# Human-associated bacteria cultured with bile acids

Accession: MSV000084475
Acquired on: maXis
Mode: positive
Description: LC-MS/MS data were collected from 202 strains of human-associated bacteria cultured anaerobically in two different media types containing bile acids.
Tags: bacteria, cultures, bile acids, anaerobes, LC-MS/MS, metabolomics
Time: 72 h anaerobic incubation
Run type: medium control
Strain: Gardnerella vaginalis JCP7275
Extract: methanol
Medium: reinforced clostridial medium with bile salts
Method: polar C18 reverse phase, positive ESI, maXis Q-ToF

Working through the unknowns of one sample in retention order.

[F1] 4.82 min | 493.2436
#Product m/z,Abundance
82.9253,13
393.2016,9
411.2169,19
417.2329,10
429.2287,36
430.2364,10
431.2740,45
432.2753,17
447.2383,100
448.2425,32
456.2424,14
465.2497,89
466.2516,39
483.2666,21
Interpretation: Ion formula probably C27H33N4O5+. A better scan would help confirm this.
Peak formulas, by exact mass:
  429.2287 C26H29N4O2+ loss of CH2O2 + H2O
  430.2364 C26H30N4O2+•
  447.2383 C26H31N4O3+ loss of CH2O2
  465.2497 C26H33N4O4+ loss of CO

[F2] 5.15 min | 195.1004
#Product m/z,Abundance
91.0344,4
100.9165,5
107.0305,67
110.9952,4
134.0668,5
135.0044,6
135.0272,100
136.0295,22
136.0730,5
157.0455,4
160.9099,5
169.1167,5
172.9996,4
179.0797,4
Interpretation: Ion formula probably C11H15O3+. A better scan would help confirm this. Much of the strong signal is not assigned to this ion.

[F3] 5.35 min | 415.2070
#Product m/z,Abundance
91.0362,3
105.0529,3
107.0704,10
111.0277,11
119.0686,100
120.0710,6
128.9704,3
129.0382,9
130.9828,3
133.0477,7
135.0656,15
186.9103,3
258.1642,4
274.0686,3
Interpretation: Ion formula probably C22H32NaO6+. A better scan would help confirm this.
